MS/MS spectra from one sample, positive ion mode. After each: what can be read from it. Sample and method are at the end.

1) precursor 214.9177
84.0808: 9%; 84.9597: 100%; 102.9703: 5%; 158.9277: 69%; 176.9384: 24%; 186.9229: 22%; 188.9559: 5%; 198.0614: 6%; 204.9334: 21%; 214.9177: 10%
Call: Likely inorganic or metal-containing ion. tR 13 s.

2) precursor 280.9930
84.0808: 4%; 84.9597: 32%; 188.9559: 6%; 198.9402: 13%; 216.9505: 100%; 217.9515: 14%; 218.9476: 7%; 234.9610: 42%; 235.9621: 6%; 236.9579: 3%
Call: Likely inorganic or metal-containing ion. tR 13 s.

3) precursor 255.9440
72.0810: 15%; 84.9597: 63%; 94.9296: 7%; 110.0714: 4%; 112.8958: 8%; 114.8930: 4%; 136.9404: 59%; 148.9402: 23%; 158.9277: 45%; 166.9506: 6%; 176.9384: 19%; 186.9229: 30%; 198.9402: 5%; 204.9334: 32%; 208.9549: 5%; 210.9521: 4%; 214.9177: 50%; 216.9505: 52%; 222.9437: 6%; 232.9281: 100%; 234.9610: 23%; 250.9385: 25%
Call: Likely inorganic or metal-containing ion. tR 14 s.

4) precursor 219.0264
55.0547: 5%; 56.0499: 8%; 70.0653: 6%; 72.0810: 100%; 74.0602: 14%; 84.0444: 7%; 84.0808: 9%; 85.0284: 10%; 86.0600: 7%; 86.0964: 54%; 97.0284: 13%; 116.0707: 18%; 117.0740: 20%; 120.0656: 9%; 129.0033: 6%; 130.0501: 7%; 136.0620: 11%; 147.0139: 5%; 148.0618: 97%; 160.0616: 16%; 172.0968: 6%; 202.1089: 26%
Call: Low-mass fragments fit 130.0501 C5H8NO3+, 97.0284 C5H5O2+, 86.0600 C4H8NO+, 85.0284 C4H5O2+, 84.0444 C4H6NO+, 74.0602 C3H8NO+, 70.0653 C4H8N+, 56.0499 C3H6N+. tR 19 s.

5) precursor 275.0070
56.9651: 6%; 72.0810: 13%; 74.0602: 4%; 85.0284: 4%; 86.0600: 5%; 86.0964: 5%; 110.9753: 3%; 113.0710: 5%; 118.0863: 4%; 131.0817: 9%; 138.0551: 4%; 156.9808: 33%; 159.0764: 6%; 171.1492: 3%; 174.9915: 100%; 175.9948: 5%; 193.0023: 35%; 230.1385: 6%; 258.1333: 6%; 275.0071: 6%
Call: Likely metal adduct ion. tR 22 s.

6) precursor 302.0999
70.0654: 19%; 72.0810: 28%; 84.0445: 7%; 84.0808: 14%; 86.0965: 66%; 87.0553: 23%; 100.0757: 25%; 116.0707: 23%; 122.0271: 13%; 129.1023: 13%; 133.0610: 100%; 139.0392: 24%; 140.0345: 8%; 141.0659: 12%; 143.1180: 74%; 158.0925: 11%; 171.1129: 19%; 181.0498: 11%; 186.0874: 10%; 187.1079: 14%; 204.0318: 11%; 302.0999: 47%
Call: Ion formula C11H21KNO6+; adduct and structure open. This ion alone may not settle the call. tR 23 s.

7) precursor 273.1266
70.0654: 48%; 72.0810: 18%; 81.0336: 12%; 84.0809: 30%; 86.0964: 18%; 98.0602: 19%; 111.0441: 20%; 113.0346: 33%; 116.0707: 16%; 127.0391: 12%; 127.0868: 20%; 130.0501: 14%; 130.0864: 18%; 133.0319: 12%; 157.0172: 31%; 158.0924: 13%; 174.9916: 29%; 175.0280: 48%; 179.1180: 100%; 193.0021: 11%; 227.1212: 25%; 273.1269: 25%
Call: Best ion formula, uncertain: C12H21N2O3S+. tR 28 s.
Annotated peaks: m/z 273.1269 C12H21N2O3S+ (precursor); m/z 227.1212 C11H19N2OS+ loss of CH2O2; m/z 179.1180 C10H15N2O+ loss of C2H6O2S; m/z 133.0319 C5H9O2S+; m/z 130.0864 C6H12NO2+; m/z 130.0501 C5H8NO3+; m/z 127.0868 C6H11N2O+; m/z 127.0391 C6H7O3+; m/z 116.0707 C5H10NO2+; m/z 113.0346 C4H5N2O2+; m/z 111.0441 C6H7O2+; m/z 98.0602 C5H8NO+; m/z 86.0964 C5H12N+; m/z 84.0809 C5H10N+; m/z 81.0336 C5H5O+; m/z 72.0810 C4H10N+; m/z 70.0654 C4H8N+

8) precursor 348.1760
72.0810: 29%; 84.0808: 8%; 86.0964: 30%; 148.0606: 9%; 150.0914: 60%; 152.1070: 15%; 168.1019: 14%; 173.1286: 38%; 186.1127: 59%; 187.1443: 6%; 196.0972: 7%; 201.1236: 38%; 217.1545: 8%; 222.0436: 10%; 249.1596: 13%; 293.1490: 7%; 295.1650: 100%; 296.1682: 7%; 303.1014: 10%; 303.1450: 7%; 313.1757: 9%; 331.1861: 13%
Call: Ion C14H26N3O7+, likely [M+H]+ of C14H25N3O7; structure open. Class: Polypeptides. tR 31 s.
Annotated peaks: m/z 217.1545 C10H21N2O3+; m/z 201.1236 C9H17N2O3+; m/z 196.0972 C10H14NO3+; m/z 187.1443 C9H19N2O2+; m/z 186.1127 C9H16NO3+; m/z 173.1286 C8H17N2O2+; m/z 168.1019 C9H14NO2+; m/z 152.1070 C9H14NO+; m/z 150.0914 C9H12NO+; m/z 148.0606 C5H10NO4+; m/z 86.0964 C5H12N+; m/z 84.0808 C5H10N+; m/z 72.0810 C4H10N+

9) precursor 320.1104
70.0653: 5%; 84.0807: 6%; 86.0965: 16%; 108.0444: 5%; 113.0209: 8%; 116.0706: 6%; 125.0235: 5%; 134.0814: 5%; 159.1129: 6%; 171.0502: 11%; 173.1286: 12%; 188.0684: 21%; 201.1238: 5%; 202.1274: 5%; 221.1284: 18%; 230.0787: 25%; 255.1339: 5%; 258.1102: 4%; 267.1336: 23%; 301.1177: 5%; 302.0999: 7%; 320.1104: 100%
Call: Ion C14H19NNaO6+, likely [M+Na]+ of C14H19NO6; structure open. tR 37 s.
Annotated peaks: m/z 320.1104 C14H19NNaO6+ (precursor); m/z 302.0999 C14H17NNaO5+ loss of H2O; m/z 258.1102 C13H17NNaO3+ loss of CH2O3; m/z 230.0787 C11H13NNaO3+ loss of C3H6O3; m/z 188.0684 C9H11NNaO2+; m/z 134.0814 C5H12NO3+; m/z 125.0235 C6H5O3+; m/z 116.0706 C5H10NO2+; m/z 113.0209 C3H6NaO3+; m/z 108.0444 C6H6NO+; m/z 86.0965 C5H12N+; m/z 84.0807 C5H10N+; m/z 70.0653 C4H8N+

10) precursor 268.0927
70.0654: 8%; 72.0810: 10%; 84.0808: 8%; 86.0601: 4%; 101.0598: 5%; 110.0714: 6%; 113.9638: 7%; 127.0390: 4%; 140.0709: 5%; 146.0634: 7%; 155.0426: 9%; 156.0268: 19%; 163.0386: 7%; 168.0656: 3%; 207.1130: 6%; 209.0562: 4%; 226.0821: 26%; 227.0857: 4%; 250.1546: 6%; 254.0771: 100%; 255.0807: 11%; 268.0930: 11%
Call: Losses from the precursor: C2H2O to 226.0821. Low-mass fragments fit 140.0709 C7H10NO2+, 110.0714 C5H8N3+, 101.0598 C5H9O2+, 84.0808 C5H10N+, 72.0810 C4H10N+, 70.0654 C4H8N+. Tentative formulas, best first: C11H14N3O5+, score 0.35. tR 37 s.

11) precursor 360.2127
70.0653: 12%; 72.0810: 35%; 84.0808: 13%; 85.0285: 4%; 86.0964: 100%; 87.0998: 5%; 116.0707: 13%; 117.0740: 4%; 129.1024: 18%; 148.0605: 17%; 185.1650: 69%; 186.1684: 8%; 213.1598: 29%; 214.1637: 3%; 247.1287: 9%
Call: Tentatively Leu-Val-Glu, CC(C)CC(N)C(=O)NC(C(=O)NC(CCC(=O)O)C(=O)O)C(C)C or a related isomer (C16H29N3O6, [M+H]+). tR 38 s.
Candidates for C16H29N3O6 [M+H]+, with the chance of each: Val-Ile-Glu, CCC(C)C(NC(=O)C(N)C(C)C)C(=O)NC(CCC(=O)O)C(=O)O, p=0.06; Leu-Val-Glu, CC(C)CC(N)C(=O)NC(C(=O)NC(CCC(=O)O)C(=O)O)C(C)C, p=0.04; Ile-Val-Glu, CCC(C)C(N)C(=O)NC(C(=O)NC(CCC(=O)O)C(=O)O)C(C)C, p=0.04; other, p=0.86
Annotated peaks: m/z 247.1287 C10H19N2O5+; m/z 213.1598 C11H21N2O2+; m/z 185.1650 C10H21N2O+; m/z 148.0605 C5H10NO4+; m/z 129.1024 C6H13N2O+; m/z 116.0707 C5H10NO2+; m/z 86.0964 C5H12N+; m/z 84.0808 C5H10N+; m/z 72.0810 C4H10N+; m/z 70.0653 C4H8N+

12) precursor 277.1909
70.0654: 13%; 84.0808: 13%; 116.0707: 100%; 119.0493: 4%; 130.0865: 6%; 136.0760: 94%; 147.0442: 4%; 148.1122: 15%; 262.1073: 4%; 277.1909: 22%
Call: Best ion formula, uncertain: C16H25N2O2+. This scan alone may not settle the call. tR 39 s.
Annotated peaks: m/z 277.1909 C16H25N2O2+ (precursor); m/z 148.1122 C10H14N+; m/z 136.0760 C8H10NO+; m/z 130.0865 C6H12NO2+; m/z 119.0493 C8H7O+; m/z 116.0707 C5H10NO2+; m/z 84.0808 C5H10N+; m/z 70.0654 C4H8N+

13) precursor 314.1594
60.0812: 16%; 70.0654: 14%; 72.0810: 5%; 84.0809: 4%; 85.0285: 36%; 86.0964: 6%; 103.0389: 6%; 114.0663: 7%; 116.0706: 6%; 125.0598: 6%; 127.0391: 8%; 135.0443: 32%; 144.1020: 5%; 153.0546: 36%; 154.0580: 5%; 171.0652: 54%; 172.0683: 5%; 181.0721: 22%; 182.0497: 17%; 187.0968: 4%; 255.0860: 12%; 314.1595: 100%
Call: Ion C15H24NO6+, likely [M+H]+ of C15H23NO6; structure open. Class: Fatty Acyls. tR 40 s.
Annotated peaks: m/z 314.1595 C15H24NO6+ (precursor); m/z 255.0860 C12H15O6+ loss of C3H9N; m/z 187.0968 C9H15O4+; m/z 171.0652 C8H11O4+; m/z 153.0546 C8H9O3+; m/z 144.1020 C7H14NO2+; m/z 135.0443 C8H7O2+; m/z 127.0391 C6H7O3+; m/z 125.0598 C7H9O2+; m/z 116.0706 C5H10NO2+; m/z 103.0389 C4H7O3+; m/z 86.0964 C5H12N+; m/z 85.0285 C4H5O2+; m/z 84.0809 C5H10N+; m/z 72.0810 C4H10N+; m/z 70.0654 C4H8N+; m/z 60.0812 C3H10N+

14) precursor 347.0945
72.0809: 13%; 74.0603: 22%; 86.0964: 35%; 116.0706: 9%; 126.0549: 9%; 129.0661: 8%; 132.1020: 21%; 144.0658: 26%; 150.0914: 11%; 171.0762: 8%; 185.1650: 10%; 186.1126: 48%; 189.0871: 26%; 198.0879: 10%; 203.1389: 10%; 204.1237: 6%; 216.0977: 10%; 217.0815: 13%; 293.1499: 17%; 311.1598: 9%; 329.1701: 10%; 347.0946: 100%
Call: Low-mass fragments fit 171.0762 C7H11N2O3+, 144.0658 C6H10NO3+, 132.1020 C6H14NO2+, 129.0661 C5H9N2O2+, 126.0549 C6H8NO2+, 116.0706 C5H10NO2+, 86.0964 C5H12N+, 74.0603 C3H8NO+, 72.0809 C4H10N+. tR 52 s.

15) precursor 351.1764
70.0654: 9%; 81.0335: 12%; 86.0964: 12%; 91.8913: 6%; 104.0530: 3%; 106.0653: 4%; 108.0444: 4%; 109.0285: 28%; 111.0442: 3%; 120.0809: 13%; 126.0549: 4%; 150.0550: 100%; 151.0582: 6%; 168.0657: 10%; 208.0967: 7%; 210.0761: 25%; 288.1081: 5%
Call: Low-mass fragments fit 120.0809 C8H10N+, 109.0285 C6H5O2+, 86.0964 C5H12N+, 81.0335 C5H5O+, 70.0654 C4H8N+. tR 54 s.

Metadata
Species: Homo sapiens
Acquired on: Q Exactive
Study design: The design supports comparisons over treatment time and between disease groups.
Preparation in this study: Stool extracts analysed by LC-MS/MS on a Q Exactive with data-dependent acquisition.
Sample: material: feces; time: week 3; clinical group: Crohn's disease
Data set: Untargeted Metabolomics Samples UCSD
